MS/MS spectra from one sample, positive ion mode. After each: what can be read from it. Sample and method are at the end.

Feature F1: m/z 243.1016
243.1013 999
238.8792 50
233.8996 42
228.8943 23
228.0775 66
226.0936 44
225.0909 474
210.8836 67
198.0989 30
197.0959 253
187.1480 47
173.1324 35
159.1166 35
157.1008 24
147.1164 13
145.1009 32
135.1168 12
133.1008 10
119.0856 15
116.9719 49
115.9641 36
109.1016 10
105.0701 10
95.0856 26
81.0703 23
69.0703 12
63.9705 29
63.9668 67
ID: Low-mass fragments fit 157.1008 C12H13+, 145.1009 C11H13+, 95.0856 C7H11+. Retention 374 s.

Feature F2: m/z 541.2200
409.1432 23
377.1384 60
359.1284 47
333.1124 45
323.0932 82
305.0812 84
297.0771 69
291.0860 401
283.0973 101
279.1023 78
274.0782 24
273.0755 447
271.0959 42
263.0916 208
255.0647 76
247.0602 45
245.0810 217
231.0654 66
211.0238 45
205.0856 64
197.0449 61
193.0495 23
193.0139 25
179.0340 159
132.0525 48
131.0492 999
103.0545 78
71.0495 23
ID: Low-mass fragments fit 103.0545 C8H7+. Retention 403 s.

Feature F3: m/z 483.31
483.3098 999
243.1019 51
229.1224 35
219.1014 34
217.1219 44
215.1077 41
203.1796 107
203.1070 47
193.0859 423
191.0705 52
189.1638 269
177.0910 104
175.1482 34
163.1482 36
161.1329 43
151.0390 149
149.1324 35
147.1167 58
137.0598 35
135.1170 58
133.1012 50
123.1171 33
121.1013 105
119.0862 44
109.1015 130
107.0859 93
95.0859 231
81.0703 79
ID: Low-mass fragments fit 163.1482 C12H19+, 161.1329 C12H17+, 149.1324 C11H17+, 147.1167 C11H15+, 135.1170 C10H15+, 123.1171 C9H15+, 119.0862 C9H11+, 109.1015 C8H13+, 107.0859 C8H11+, 95.0859 C7H11+, 81.0703 C6H9+. Retention 397 s.

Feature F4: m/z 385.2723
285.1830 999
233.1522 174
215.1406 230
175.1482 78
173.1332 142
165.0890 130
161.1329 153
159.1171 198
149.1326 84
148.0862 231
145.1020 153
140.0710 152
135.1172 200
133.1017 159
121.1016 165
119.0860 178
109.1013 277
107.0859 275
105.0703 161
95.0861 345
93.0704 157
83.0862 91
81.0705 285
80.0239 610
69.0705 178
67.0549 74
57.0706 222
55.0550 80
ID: Low-mass fragments fit 173.1332 C13H17+, 161.1329 C12H17+, 159.1171 C12H15+, 149.1326 C11H17+, 145.1020 C11H13+, 140.0710 C7H10NO2+, 135.1172 C10H15+, 119.0860 C9H11+, 109.1013 C8H13+, 107.0859 C8H11+, 105.0703 C8H9+, 95.0861 C7H11+, 93.0704 C7H9+, 83.0862 C6H11+, 81.0705 C6H9+, 80.0239 C3H2N3+, 69.0705 C5H9+. Retention 415 s.

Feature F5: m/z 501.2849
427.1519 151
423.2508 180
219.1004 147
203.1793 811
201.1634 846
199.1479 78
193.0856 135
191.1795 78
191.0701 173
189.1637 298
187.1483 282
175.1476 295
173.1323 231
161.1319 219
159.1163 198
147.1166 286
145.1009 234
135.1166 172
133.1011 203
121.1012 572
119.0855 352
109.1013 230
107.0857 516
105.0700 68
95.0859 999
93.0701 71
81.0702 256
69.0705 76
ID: Low-mass fragments fit 173.1323 C13H17+, 147.1166 C11H15+, 145.1009 C11H13+, 135.1166 C10H15+, 119.0855 C9H11+, 109.1013 C8H13+, 107.0857 C8H11+, 105.0700 C8H9+, 95.0859 C7H11+, 93.0701 C7H9+, 81.0702 C6H9+, 69.0705 C5H9+. Retention 379 s.

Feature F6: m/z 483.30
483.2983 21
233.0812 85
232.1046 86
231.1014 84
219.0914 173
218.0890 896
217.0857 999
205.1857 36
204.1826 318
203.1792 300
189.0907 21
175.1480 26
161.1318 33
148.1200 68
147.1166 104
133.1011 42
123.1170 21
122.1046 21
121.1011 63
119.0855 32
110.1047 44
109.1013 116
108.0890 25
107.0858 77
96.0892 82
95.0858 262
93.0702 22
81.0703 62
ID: Low-mass fragments fit 147.1166 C11H15+, 109.1013 C8H13+, 107.0858 C8H11+, 95.0858 C7H11+, 81.0703 C6H9+. Retention 377 s.

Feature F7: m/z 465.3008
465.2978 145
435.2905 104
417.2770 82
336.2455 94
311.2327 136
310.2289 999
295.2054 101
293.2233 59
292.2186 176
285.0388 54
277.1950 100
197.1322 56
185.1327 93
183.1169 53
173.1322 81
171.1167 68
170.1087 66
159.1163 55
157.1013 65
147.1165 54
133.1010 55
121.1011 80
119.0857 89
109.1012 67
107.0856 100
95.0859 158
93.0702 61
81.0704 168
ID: Low-mass fragments fit 173.1322 C13H17+, 171.1167 C13H15+, 157.1013 C12H13+, 147.1165 C11H15+, 119.0857 C9H11+, 109.1012 C8H13+, 107.0856 C8H11+, 95.0859 C7H11+, 93.0702 C7H9+, 81.0704 C6H9+. Retention 389 s.

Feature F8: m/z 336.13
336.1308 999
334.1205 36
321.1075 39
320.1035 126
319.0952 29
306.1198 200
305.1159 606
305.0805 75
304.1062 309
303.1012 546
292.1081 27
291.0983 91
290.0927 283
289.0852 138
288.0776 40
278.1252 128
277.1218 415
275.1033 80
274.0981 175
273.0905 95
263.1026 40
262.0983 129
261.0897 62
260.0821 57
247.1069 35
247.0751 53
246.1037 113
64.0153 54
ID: Ion formula probably C21H19O4+. The selected precursor is its M+1 isotope peak. Retention 383 s.

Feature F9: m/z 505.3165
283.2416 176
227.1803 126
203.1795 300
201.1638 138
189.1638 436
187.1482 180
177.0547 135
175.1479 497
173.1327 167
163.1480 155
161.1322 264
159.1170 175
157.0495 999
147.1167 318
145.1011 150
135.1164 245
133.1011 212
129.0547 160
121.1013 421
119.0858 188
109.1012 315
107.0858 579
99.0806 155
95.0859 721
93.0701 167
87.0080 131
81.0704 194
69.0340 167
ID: Low-mass fragments fit 173.1327 C13H17+, 163.1480 C12H19+, 161.1322 C12H17+, 159.1170 C12H15+, 147.1167 C11H15+, 145.1011 C11H13+, 135.1164 C10H15+, 129.0547 C6H9O3+, 119.0858 C9H11+, 109.1012 C8H13+, 107.0858 C8H11+, 99.0806 C6H11O+, 95.0859 C7H11+, 93.0701 C7H9+, 87.0080 C3H3O3+, 81.0704 C6H9+, 69.0340 C4H5O+. Retention 394 s.

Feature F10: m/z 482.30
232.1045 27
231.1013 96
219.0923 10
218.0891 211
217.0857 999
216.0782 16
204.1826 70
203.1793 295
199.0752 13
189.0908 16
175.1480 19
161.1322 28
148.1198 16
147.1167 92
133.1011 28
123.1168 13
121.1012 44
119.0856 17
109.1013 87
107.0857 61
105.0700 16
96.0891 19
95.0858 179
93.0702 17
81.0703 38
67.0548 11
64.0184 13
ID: Low-mass fragments fit 147.1167 C11H15+, 109.1013 C8H13+, 107.0857 C8H11+, 95.0858 C7H11+. Retention 375 s.

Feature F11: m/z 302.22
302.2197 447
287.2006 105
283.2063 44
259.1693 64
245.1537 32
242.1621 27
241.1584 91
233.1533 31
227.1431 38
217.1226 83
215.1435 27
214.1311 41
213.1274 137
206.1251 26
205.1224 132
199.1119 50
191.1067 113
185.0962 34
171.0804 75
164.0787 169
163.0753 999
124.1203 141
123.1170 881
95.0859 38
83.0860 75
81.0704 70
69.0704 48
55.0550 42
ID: Low-mass fragments fit 123.1170 C9H15+, 83.0860 C6H11+, 81.0704 C6H9+. Retention 391 s.

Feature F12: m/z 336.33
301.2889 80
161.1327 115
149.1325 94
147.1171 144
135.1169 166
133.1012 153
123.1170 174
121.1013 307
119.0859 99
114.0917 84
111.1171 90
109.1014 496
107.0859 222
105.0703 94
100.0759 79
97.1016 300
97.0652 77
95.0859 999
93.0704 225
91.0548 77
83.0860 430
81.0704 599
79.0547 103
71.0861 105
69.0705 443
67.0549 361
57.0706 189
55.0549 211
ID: Low-mass fragments fit 135.1169 C10H15+, 123.1170 C9H15+, 119.0859 C9H11+, 114.0917 C6H12NO+, 111.1171 C8H15+, 109.1014 C8H13+, 107.0859 C8H11+, 105.0703 C8H9+, 100.0759 C5H10NO+, 97.1016 C7H13+, 97.0652 C6H9O+, 95.0859 C7H11+, 93.0704 C7H9+, 91.0548 C7H7+, 83.0860 C6H11+, 81.0704 C6H9+, 79.0547 C6H7+, 71.0861 C5H11+, 69.0705 C5H9+, 67.0549 C5H7+. Retention 404 s.

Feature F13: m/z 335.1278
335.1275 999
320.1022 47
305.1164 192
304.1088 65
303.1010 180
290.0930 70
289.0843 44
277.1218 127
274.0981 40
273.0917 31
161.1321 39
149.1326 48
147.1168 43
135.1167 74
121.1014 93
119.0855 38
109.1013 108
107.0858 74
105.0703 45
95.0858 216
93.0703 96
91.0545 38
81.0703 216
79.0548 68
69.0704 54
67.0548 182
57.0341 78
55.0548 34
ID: Low-mass fragments fit 149.1326 C11H17+, 147.1168 C11H15+, 135.1167 C10H15+, 119.0855 C9H11+, 109.1013 C8H13+, 107.0858 C8H11+, 105.0703 C8H9+, 95.0858 C7H11+, 93.0703 C7H9+, 91.0545 C7H7+, 81.0703 C6H9+, 79.0548 C6H7+, 69.0704 C5H9+, 67.0548 C5H7+, 57.0341 C3H5O+, 55.0548 C4H7+. Possible markers: 91.0545 (benzyl or tropylium). Retention 386 s.

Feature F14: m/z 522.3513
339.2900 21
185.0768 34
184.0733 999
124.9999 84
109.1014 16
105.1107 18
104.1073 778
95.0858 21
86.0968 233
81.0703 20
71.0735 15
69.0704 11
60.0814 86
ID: Low-mass fragments fit 104.1073 C5H14NO+, 86.0968 C5H12N+, 60.0814 C3H10N+. Possible markers: 104.1073 (choline). Retention 372 s.

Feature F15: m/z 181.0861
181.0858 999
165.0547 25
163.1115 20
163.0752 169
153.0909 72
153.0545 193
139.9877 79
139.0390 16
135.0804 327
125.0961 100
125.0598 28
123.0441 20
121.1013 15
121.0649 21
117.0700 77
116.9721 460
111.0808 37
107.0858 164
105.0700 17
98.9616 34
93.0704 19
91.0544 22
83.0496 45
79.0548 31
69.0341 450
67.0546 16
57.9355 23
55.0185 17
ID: Low-mass fragments fit 153.0545 C8H9O3+, 135.0804 C9H11O+, 125.0961 C8H13O+, 125.0598 C7H9O2+, 117.0700 C9H9+, 111.0808 C7H11O+, 107.0858 C8H11+, 83.0496 C5H7O+, 79.0548 C6H7+, 69.0341 C4H5O+. Retention 397 s.

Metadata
Species: Euphorbiaceae
MS platform: Q-Exactive Plus
Preparation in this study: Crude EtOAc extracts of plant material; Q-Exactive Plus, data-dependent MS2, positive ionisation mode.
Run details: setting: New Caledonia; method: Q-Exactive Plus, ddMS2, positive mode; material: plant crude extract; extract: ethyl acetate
Study: New Caledonian Euphorbiaceae part1
